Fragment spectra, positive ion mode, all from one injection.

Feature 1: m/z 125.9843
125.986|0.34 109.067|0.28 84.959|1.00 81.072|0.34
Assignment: Likely inorganic or metal-containing ion. Confidence 0.80. Eluted at 69 s.

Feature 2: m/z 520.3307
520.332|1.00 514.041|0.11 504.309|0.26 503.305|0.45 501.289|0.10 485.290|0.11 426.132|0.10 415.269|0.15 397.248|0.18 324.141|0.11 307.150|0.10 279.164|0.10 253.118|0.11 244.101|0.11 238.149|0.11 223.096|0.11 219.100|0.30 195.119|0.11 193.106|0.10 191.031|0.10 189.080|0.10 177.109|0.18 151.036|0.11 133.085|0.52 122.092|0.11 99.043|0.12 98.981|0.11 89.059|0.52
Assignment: Best ion formula, uncertain: C22H50NO12+. This scan alone may not settle the call. Eluted at 173 s.

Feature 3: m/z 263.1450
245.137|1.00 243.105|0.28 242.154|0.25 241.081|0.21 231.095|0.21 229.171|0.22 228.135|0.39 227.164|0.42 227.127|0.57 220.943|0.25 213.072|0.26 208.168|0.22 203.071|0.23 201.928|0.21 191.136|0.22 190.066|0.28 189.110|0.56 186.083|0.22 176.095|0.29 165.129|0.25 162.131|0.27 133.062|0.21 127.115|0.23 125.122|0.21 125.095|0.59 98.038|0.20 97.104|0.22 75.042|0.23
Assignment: Best ion formula, uncertain: C8H19N6O4+. This spectrum alone may not be enough to confirm it. Some main peaks are unassigned, so the spectrum may be mixed. Eluted at 179 s.

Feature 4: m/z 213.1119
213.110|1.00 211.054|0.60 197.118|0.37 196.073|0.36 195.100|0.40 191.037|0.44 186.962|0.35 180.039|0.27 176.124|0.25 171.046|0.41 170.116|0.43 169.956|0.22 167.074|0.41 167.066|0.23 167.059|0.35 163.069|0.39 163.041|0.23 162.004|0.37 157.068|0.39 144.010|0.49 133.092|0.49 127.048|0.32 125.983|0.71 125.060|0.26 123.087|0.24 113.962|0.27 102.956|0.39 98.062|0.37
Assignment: Best ion formula, uncertain: C11H17O4+. This spectrum alone may not be enough to confirm it. Some main peaks are unassigned, so the spectrum may be mixed. Eluted at 136 s.

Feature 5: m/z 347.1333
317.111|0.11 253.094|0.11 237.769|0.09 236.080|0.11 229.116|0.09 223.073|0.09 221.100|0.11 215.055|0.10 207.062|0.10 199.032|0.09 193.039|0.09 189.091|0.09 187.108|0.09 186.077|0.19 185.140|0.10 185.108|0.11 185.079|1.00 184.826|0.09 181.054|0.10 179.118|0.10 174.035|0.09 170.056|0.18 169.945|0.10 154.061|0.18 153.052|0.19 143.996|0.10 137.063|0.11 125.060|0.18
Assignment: C15H23O9+; most likely C15H22O9 as [M+H]+. No structure assigned. This scan alone may not settle the call. Confidence 0.83. Eluted at 138 s.

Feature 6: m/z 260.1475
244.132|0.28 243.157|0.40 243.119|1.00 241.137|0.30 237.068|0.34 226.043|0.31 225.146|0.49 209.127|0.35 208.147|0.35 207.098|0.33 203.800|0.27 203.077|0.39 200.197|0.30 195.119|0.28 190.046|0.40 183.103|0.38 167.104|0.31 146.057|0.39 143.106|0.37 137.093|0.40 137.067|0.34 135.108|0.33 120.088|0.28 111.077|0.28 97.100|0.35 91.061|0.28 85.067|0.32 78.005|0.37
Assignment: Best ion formula, uncertain: C12H22NO5+. This spectrum alone may not be enough to confirm it. Some main peaks are unassigned, so the spectrum may be mixed. Eluted at 177 s.

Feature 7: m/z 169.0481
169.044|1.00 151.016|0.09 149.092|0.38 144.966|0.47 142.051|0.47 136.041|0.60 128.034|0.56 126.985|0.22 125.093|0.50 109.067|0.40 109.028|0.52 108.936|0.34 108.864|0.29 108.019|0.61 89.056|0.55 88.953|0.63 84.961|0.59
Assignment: Losses from the precursor: C2H4O2 to 109.028. Low-mass fragments fit 128.034 C5H6NO3+. Eluted at 124 s.

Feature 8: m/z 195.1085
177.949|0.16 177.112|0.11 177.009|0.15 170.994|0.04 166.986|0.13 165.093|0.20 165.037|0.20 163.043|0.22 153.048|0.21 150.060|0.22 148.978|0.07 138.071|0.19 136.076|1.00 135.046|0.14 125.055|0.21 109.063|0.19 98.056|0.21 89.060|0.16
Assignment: Low-mass fragments fit 89.060 C4H9O2+. Possible markers: 89.060 (polyethylene glycol unit). Eluted at 99 s.

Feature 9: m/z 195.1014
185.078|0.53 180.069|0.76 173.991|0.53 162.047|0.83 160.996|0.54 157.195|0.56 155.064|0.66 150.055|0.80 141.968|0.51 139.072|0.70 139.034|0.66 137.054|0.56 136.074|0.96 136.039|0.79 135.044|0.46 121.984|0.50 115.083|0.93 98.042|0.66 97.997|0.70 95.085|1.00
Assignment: Peaks explained: 135.044 C8H7O2+, 95.085 C7H11+. C11H15O3+; most likely C11H14O3 as [M+H]+. No structure assigned. Some main peaks are unassigned, so the spectrum may be mixed. Eluted at 122 s.

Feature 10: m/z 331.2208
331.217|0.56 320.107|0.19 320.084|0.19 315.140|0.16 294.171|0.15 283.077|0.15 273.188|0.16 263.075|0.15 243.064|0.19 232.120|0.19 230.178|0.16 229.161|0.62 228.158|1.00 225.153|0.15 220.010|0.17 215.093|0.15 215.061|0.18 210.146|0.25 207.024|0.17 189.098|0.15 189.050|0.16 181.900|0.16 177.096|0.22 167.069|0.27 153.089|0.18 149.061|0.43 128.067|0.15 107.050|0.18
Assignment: Not annotated. Eluted at 147 s.

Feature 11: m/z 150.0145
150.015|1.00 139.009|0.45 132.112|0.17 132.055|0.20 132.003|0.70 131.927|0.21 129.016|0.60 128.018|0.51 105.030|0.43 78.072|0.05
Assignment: Losses from the precursor: H2O to 132.003. Eluted at 60 s.

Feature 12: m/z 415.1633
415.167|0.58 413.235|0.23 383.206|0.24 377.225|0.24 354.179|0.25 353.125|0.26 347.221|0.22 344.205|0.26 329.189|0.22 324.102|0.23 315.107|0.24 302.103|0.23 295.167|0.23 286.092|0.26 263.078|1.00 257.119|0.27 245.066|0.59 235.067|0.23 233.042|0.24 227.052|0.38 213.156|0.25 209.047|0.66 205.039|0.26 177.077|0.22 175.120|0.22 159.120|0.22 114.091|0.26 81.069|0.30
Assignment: Losses from the precursor: C3H9NO2 to 324.102. Low-mass fragments fit 114.091 C6H12NO+. Eluted at 195 s.

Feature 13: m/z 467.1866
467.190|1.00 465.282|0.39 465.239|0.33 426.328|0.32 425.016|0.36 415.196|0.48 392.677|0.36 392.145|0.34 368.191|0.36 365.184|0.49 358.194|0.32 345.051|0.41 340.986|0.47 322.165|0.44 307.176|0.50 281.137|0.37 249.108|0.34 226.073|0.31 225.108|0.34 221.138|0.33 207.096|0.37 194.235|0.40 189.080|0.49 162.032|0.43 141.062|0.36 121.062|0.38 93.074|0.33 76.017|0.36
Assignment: Best ion formula, uncertain: C21H32NaO10+. Another ion of the same compound would help confirm this. Eluted at 158 s.

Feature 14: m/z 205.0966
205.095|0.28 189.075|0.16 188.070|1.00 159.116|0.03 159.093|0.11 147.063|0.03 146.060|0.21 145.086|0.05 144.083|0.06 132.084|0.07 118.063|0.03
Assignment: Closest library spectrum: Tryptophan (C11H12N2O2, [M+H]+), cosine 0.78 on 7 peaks; too weak to name it. Candidate ion formulas, none certain: C11H13N2O2+ (29% of fragment height). Top candidate: [M+H]+ of C11H12N2O2. If C11H13N2O2+: fragments: 188.070 C11H10NO2+, 146.060 C9H8NO+. Losses from the precursor: NH3 to 188.070. Eluted at 107 s.

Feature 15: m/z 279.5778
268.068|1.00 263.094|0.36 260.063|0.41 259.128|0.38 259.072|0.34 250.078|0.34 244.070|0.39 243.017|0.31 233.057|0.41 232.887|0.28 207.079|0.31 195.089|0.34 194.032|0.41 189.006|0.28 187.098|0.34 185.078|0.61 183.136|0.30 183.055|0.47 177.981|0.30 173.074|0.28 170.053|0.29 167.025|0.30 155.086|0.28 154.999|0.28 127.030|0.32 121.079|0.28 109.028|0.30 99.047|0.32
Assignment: Not annotated. Eluted at 144 s.

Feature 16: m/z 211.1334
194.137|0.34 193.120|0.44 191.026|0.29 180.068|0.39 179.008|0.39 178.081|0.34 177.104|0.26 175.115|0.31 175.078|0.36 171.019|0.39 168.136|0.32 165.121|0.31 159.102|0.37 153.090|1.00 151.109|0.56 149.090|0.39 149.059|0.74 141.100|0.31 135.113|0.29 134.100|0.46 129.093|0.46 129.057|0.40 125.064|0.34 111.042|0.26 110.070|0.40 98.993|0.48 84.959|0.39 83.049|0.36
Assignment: Peaks explained: 159.102 C8H15O3+, 153.090 C9H13O2+, 149.059 C9H9O2+, 83.049 C5H7O+. Best ion formula, uncertain: C12H19O3+. Some main peaks are unassigned, so the spectrum may be mixed. Eluted at 161 s.

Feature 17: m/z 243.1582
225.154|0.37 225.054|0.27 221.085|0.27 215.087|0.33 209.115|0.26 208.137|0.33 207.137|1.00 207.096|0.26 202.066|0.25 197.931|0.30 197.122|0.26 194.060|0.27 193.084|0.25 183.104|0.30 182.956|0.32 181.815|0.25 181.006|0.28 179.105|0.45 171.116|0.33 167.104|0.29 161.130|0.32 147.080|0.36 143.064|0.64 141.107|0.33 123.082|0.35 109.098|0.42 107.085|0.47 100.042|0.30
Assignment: Main product ions: 207.137 C13H19O2+, 179.105 C11H15O2+, 171.116 C13H15+, 147.080 C10H11O+, 107.085 C8H11+. Best ion formula, uncertain: C13H23O4+. Some main peaks are unassigned, so the spectrum may be mixed. Eluted at 153 s.

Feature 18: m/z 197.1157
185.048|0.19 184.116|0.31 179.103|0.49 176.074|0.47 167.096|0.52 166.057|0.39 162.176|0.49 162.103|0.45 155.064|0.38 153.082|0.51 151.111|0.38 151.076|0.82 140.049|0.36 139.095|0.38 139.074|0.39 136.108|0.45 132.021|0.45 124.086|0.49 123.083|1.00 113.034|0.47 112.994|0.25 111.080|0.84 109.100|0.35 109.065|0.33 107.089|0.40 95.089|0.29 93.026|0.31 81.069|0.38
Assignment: Best ion formula, uncertain: C11H17O3+. Some main peaks are unassigned, so the spectrum may be mixed. Eluted at 190 s.

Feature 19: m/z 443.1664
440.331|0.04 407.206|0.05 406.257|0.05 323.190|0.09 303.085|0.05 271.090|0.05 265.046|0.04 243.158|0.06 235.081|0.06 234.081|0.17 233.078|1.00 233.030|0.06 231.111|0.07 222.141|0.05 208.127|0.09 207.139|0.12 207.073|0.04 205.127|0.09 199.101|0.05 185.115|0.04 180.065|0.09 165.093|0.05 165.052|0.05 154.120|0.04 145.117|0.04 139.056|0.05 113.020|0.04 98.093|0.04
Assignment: Tentatively 2-(2-Hydroxyethoxy)ethyl benzoate, O=C(OCCOCCO)c1ccccc1 (C11H14O4, [2M+Na]+). Likely class: Benzene and substituted derivatives. Another ion of the same compound would help confirm this. Confidence 0.69. Eluted at 206 s.

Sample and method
Organism: Homo sapiens
Mass spectrometer: maXis
Material: skin swab, palm
Extract: ethanol-water (1:1)
Clinical group: healthy
Method: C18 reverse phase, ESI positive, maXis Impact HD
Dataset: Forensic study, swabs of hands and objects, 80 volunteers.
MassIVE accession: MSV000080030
